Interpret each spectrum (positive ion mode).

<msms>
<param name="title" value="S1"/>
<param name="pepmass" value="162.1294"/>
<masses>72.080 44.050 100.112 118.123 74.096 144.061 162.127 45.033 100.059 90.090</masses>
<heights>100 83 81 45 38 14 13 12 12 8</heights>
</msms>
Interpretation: By mass alone: 100.112 C6H14N+, 74.096 C4H12N+, 72.080 C4H10N+, 44.050 C2H6N+. Formula: undetermined. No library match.

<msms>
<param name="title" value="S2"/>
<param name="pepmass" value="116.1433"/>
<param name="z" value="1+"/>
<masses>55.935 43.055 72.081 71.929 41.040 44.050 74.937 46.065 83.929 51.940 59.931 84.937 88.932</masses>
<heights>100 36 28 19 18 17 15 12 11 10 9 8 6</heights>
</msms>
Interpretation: Ion C7H18N+, likely [M+H]+ of C7H17N; structure open. Some main peaks are unassigned, so the spectrum may be mixed.

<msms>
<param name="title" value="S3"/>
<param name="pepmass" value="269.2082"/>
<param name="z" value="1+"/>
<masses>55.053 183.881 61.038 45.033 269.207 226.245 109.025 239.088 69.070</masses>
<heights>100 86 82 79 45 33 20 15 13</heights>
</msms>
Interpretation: By mass alone: 69.070 C5H9+, 55.053 C4H7+, 45.033 C2H5O+. Formula: undetermined. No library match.

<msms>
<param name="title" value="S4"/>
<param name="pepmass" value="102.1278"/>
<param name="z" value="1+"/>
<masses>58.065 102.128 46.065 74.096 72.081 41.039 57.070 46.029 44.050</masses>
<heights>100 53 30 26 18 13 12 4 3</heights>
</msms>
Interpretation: [M+H]+ of C6H15N, probably Triethylamine, CCN(CC)CC. Class: Organonitrogen compounds.
Annotated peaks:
- 41.039 C3H5+
- 46.065 C2H8N+
- 57.070 C4H9+
- 58.065 C3H8N+
- 72.081 C4H10N+
- 74.096 C4H12N+
- 102.128 C6H16N+ precursor
Possible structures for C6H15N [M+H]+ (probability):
- Triethylamine, CCN(CC)CC 80%
- not listed 20%

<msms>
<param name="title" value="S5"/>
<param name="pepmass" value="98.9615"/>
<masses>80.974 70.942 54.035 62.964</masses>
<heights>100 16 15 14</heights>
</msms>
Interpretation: Reads as inorganic or metal-containing ion.

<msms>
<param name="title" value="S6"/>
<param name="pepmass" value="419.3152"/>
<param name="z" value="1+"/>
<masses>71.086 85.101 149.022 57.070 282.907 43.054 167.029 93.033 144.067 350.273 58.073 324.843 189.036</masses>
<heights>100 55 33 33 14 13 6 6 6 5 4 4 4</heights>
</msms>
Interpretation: [M+H]+ of C26H42O4; a weak lead is Diisononyl phthalate, CC(C)CCCCCCOC(=O)c1ccccc1C(=O)OCCCCCCC(C)C or something close to it. Class: Benzene and substituted derivatives.
Annotated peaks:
- 43.054 C3H7+
- 57.070 C4H9+
- 71.086 C5H11+
- 85.101 C6H13+
- 93.033 C6H5O+
- 149.022 C8H5O3+
Possible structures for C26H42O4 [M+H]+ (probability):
- Diisononyl phthalate, CC(C)CCCCCCOC(=O)c1ccccc1C(=O)OCCCCCCC(C)C 67%
- Bis(3,5,5-trimethylhexyl) phthalate, CC(CCOC(=O)c1ccccc1C(=O)OCCC(C)CC(C)(C)C)CC(C)(C)C 8%
- not listed 25%

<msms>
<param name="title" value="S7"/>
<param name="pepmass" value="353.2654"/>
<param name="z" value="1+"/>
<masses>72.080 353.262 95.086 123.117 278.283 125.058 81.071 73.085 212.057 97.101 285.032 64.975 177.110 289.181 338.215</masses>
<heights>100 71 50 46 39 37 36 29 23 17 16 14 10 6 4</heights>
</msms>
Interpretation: By mass alone: 123.117 C9H15+, 97.101 C7H13+, 95.086 C7H11+, 72.080 C4H10N+. Formula: undetermined. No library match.

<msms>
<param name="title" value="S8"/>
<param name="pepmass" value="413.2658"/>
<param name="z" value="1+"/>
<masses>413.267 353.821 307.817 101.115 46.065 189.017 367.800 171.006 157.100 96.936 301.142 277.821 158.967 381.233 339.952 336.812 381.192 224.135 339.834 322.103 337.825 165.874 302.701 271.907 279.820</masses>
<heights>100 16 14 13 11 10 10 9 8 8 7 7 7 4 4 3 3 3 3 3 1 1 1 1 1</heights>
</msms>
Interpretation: Ion formula probably C24H38NaO4+.

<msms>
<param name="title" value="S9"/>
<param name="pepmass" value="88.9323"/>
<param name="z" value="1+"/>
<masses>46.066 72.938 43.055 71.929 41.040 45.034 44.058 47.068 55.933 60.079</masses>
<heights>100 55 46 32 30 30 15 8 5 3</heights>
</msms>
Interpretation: Likely iron adduct ion: FeHO2+.

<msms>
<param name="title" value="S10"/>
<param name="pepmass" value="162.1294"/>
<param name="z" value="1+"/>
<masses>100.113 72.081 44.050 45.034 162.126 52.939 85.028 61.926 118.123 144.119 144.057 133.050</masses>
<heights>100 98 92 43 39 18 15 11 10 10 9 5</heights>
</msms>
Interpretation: By mass alone: 72.081 C4H10N+, 44.050 C2H6N+. Formula: undetermined. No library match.

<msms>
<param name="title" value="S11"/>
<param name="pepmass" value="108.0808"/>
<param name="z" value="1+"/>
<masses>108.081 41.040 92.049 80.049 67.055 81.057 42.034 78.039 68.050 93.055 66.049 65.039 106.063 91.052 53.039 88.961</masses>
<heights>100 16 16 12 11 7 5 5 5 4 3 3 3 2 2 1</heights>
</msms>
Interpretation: The ion is C7H10N+. Class: Pyridines and derivatives.
Annotated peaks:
- 42.034 C2H4N+
- 53.039 C4H5+
- 65.039 C5H5+
- 67.055 C5H7+
- 68.050 C4H6N+
- 80.049 C5H6N+
- 92.049 C6H6N+
- 108.081 C7H10N+ precursor

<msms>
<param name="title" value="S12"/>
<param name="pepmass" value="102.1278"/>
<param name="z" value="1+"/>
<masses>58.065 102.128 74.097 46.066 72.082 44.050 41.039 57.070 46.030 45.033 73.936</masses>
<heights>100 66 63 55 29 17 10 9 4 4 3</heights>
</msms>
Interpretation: [M+H]+ of C6H15N, probably Triethylamine, CCN(CC)CC. Class: Organonitrogen compounds.
Annotated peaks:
- 41.039 C3H5+
- 44.050 C2H6N+
- 46.066 C2H8N+
- 57.070 C4H9+
- 58.065 C3H8N+
- 72.082 C4H10N+
- 74.097 C4H12N+
- 102.128 C6H16N+ precursor
Possible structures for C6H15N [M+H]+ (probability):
- Triethylamine, CCN(CC)CC 80%
- not listed 20%

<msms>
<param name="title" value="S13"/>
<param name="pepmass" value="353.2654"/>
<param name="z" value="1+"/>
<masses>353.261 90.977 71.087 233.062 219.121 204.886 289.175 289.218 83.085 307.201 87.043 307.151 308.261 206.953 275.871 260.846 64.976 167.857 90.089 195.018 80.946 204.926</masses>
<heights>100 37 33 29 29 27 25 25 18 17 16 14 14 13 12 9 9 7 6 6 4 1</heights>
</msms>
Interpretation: By mass alone: 87.043 C4H7O2+, 83.085 C6H11+. Formula: undetermined. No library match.

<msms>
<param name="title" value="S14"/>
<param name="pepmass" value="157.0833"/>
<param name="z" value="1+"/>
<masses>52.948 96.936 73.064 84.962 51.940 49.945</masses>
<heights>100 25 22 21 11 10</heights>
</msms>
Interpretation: Reads as inorganic or metal-containing ion.

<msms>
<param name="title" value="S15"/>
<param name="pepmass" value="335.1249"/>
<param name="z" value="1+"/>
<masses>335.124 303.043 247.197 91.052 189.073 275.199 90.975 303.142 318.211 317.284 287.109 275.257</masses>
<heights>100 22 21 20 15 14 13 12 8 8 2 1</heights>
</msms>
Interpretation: Ion formula probably C19H20NaO4+.

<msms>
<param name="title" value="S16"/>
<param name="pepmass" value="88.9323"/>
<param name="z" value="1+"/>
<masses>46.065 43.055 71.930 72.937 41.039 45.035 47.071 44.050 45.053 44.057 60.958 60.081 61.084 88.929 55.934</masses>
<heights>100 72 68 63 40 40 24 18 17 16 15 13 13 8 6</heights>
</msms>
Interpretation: Likely iron adduct ion: FeHO2+.

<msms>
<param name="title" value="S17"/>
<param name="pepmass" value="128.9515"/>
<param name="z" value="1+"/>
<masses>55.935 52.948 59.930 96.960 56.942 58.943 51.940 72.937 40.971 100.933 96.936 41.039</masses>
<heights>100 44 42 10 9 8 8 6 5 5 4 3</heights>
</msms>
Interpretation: Reads as inorganic or metal-containing ion.

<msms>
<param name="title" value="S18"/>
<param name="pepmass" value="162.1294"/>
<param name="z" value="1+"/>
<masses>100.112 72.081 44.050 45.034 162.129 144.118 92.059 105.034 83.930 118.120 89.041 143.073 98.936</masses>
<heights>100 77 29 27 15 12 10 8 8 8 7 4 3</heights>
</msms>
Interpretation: Neutral losses: H2O to 144.118. By mass alone: 100.112 C6H14N+, 72.081 C4H10N+, 44.050 C2H6N+. Formula: undetermined. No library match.

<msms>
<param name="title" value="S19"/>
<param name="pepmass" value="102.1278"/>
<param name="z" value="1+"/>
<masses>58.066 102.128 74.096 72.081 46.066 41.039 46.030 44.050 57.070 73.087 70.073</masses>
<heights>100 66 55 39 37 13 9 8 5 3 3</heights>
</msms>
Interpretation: [M+H]+ of C6H15N, probably Triethylamine, CCN(CC)CC. Class: Organonitrogen compounds.
Annotated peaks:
- 41.039 C3H5+
- 44.050 C2H6N+
- 46.066 C2H8N+
- 57.070 C4H9+
- 58.066 C3H8N+
- 72.081 C4H10N+
- 74.096 C4H12N+
- 102.128 C6H16N+ precursor
Possible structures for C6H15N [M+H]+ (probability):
- Triethylamine, CCN(CC)CC 80%
- not listed 20%

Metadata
Species: Homo sapiens
MS platform: 6545 Q-TOF LC/MS
Study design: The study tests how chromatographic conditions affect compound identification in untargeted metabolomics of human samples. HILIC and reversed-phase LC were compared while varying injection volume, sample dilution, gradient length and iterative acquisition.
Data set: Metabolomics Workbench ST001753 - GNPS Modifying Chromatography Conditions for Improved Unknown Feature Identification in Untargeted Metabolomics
Tags: GNPS
